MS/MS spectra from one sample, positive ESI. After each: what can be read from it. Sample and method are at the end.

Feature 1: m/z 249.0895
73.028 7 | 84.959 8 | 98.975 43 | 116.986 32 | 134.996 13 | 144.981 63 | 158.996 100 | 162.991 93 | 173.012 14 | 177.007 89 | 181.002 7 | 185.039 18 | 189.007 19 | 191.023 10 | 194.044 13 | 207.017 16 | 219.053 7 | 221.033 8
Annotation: Fragments with one fitting formula: 73.028 C3H5O2+. Elutes at 2.1 min.

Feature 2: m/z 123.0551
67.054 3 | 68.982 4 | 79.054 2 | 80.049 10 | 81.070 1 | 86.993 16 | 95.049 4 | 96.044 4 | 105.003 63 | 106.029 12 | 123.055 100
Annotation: Composition C6H7N2O+; not identified further. Elutes at 2.3 min.

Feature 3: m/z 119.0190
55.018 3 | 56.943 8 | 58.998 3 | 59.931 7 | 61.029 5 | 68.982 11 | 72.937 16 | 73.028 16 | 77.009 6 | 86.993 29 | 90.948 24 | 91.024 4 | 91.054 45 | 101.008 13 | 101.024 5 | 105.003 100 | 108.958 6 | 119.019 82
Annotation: Probably not a sample metabolite as such: magnesium adduct ion, MgC2H7O4+. Elutes at 2.1 min.

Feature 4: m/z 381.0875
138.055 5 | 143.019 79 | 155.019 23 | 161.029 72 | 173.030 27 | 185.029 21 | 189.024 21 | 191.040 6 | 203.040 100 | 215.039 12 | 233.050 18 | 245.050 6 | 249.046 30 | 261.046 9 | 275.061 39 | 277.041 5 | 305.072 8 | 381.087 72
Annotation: Losses from the precursor: C5H8O4 to 249.046. Fragments with one fitting formula: 138.055 C7H8NO2+. Ranked ion formulas (unconfirmed): C18H18N2NaO4S+ 0.23. Elutes at 2.1 min.

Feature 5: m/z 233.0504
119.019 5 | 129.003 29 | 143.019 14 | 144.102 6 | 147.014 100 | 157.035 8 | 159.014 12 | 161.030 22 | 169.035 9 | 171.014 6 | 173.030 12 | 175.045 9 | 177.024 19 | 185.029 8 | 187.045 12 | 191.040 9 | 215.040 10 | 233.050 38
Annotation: Losses from the precursor: H2O to 215.040, CH2O2 to 187.045, C2H4O2 to 173.030. Elutes at 2.4 min.

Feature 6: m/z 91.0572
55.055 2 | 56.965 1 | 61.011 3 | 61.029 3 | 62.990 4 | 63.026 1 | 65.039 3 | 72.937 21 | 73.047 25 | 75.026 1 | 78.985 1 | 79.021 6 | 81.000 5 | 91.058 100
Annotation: Losses from the precursor: H2O to 73.047. Elutes at 2.3 min.

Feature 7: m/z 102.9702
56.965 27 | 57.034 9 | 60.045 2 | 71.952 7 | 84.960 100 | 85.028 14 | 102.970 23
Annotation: Reads as inorganic or metal-containing ion. This scan alone may not settle the call. Elutes at 2.3 min.

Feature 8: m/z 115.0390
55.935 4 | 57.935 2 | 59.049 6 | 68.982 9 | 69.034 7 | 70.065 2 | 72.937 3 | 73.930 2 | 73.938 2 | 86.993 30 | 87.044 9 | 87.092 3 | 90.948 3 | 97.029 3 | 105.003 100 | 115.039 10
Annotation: Composition C5H7O3+; not identified further. This scan alone may not settle the call. Some main peaks are unassigned, so the spectrum may be mixed. Elutes at 2.4 min.

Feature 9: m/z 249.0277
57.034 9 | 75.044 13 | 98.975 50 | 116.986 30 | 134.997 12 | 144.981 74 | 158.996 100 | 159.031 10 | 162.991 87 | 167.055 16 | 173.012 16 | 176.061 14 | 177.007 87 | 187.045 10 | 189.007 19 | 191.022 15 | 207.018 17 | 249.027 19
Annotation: Probably not a sample metabolite as such: calcium adduct ion, CaC7H13O7+. Elutes at 2.2 min.

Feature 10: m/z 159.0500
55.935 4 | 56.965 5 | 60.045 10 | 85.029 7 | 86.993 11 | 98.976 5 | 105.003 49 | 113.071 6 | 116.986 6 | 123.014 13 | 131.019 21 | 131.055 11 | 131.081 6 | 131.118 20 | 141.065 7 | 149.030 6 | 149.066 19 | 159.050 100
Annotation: Losses from the precursor: CO to 131.055, C2H4 to 131.019. Fragments with one fitting formula: 60.045 C2H6NO+. Elutes at 2.3 min.

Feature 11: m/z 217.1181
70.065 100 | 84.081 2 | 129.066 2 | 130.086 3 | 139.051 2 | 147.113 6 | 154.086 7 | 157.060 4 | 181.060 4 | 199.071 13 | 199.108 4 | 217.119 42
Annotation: Likely formula C9H16N2O4 ([M+H]+, ion C9H17N2O4+). Class: Carboxylic acids and derivatives. This scan alone may not settle the call. Elutes at 2.4 min.
Structure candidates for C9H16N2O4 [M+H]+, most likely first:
prolylthreonine, CC(O)C(NC(=O)C1CCCN1)C(=O)O: 0.42
H-thr-pro-oh, CC(O)C(N)C(=O)N1CCCC1C(=O)O: 0.04
none of these: 0.54
Peak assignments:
m/z 217.119 C9H17N2O4+ (precursor)
m/z 154.086 C8H12NO2+ (CH5NO2 lost)
m/z 147.113 C6H15N2O2+ (C3H2O2 lost)
m/z 70.065 C4H8N+

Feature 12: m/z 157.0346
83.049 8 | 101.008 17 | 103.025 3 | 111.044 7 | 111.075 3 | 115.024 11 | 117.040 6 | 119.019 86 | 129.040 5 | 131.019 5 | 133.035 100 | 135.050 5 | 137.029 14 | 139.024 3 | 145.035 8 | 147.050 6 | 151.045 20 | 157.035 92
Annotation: Probably not a sample metabolite as such: magnesium adduct ion, MgC5H9O4+. Elutes at 2.2 min.

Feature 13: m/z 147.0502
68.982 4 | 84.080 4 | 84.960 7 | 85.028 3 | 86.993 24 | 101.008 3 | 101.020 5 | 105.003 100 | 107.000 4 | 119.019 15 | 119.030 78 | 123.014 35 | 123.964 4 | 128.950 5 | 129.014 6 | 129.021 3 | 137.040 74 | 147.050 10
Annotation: Probably not a sample metabolite as such: magnesium adduct ion, MgC4H11O4+. Elutes at 2.4 min.

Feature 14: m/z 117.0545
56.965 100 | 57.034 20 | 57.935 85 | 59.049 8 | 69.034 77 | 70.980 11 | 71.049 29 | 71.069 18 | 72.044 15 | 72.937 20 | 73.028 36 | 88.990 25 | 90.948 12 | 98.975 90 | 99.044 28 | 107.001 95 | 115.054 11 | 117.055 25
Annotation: Likely formula C5H8O3 ([M+H]+, ion C5H9O3+). Elutes at 2.3 min.

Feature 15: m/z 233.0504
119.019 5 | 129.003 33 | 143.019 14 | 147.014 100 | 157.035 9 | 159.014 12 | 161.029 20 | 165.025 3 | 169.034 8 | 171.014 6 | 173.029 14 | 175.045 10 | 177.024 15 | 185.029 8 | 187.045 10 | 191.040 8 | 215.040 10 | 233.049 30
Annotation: Losses from the precursor: H2O to 215.040, C2H4O2 to 173.029. Elutes at 2.3 min.

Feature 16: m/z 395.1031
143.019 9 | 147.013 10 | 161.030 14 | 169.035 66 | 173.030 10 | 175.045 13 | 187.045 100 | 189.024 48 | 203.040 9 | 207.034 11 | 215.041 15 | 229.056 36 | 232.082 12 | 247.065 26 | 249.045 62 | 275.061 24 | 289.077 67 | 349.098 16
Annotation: Losses from the precursor: CH2O2 to 349.098, C6H10O4 to 249.045, C6H12O6 to 215.041. Ranked ion formulas (unconfirmed): C19H20N2NaO4S+ 0.11. Elutes at 2.4 min.

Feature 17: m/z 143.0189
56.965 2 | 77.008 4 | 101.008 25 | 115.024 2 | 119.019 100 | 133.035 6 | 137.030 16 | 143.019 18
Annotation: Probably not a sample metabolite as such: magnesium adduct ion, MgC4H7O4+. Elutes at 2.2 min.

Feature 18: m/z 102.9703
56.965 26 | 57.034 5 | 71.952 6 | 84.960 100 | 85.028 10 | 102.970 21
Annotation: Reads as inorganic or metal-containing ion. This scan alone may not settle the call. Elutes at 2.4 min.

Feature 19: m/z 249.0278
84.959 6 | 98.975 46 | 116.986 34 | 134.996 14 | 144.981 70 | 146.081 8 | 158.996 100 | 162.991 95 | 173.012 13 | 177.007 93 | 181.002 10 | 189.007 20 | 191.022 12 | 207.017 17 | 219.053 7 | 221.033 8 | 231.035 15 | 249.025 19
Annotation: Probably not a sample metabolite as such: calcium adduct ion, CaC7H13O7+. Elutes at 2.3 min.

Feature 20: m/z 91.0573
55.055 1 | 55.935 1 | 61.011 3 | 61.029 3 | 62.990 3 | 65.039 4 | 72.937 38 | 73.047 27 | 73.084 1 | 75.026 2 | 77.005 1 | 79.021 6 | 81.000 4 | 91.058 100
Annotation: Losses from the precursor: H2O to 73.047. Elutes at 2.4 min.

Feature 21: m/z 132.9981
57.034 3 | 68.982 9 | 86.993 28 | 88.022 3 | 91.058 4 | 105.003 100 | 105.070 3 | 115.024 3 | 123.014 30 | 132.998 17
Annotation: Probably not a sample metabolite as such: magnesium adduct ion, MgC2H5O5+. Elutes at 2.2 min.

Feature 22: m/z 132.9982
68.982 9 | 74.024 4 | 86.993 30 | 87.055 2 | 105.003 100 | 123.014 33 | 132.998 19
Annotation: Losses from the precursor: CO to 105.003, CH2O2 to 86.993. Elutes at 2.4 min.

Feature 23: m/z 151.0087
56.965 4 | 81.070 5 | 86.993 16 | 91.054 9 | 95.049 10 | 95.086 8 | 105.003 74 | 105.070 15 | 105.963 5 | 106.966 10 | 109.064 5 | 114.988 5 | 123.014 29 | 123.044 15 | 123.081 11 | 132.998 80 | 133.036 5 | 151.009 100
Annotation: Losses from the precursor: H2O to 132.998, CO to 123.014, CH2O2 to 105.003, CH2O2 + H2O to 86.993. Elutes at 2.3 min.

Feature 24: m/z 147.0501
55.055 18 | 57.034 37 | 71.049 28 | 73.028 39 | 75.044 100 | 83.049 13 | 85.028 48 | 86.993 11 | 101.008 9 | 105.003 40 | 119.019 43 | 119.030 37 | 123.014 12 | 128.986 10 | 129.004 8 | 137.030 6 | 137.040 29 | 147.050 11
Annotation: Losses from the precursor: C2H4 to 119.019, C3H6 to 105.003. Elutes at 2.3 min.

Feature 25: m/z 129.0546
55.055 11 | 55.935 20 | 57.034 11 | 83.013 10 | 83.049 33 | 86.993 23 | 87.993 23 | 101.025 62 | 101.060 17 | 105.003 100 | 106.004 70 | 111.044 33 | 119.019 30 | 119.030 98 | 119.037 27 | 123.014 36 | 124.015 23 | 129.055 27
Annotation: Tentative composition C6H9O3+. Some main peaks are unassigned, so the spectrum may be mixed. Elutes at 2.4 min.

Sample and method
Sample origin: Homo sapiens
Preparation in this study: UHPLC-MS/MS on Vanquish with Q-Exactive Orbitrap, positive polarity, data-dependent MS2 with different intensity/exclusion settings (IE0, IE1, IE2); pooled reference materials.
Method: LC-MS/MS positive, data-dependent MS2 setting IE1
Material: meconium
Data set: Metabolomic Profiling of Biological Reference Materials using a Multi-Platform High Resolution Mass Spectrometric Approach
